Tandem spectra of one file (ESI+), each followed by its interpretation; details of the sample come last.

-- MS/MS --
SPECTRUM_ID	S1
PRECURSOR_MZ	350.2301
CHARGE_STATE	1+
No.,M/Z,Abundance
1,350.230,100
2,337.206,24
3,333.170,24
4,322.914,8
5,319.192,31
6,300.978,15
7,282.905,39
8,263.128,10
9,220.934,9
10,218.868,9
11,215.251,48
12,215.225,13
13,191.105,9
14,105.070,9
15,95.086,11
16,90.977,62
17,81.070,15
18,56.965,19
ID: Ion formula probably C18H33NNaO4+. This ion alone may not settle the call. The spectrum may be mixed. tR 6.9 min. CE 40.

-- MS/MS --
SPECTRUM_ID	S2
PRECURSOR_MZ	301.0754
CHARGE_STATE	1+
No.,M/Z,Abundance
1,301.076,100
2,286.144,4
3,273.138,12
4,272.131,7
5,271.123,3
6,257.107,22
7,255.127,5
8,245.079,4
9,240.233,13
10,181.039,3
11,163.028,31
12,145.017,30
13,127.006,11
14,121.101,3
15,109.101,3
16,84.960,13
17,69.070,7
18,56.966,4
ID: Ion formula probably C18H15NaOP+. This ion alone may not settle the call. The spectrum may be mixed. tR 6.9 min. CE 40.

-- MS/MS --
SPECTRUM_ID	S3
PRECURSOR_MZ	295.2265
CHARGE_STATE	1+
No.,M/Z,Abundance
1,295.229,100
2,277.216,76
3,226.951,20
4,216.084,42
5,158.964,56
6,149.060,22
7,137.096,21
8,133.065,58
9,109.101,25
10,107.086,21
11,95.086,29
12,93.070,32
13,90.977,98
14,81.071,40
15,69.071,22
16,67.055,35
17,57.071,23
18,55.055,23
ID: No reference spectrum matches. No formula scored well. Precursor loses H2O to 277.216. Small ions: 109.101 C8H13+, 107.086 C8H11+, 95.086 C7H11+, 93.070 C7H9+, 81.071 C6H9+, 69.071 C5H9+, 67.055 C5H7+, 57.071 C4H9+, 55.055 C4H7+. The spectrum may be mixed. tR 6.9 min. CE 40.

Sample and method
Source: Triticum aestivum
MS platform: Thermo Q Exactive HF-X Orbitrap
Method: positive polarity, C18
Material: grain
Extract: 80% methanol
Strain: Zhoumai 22
This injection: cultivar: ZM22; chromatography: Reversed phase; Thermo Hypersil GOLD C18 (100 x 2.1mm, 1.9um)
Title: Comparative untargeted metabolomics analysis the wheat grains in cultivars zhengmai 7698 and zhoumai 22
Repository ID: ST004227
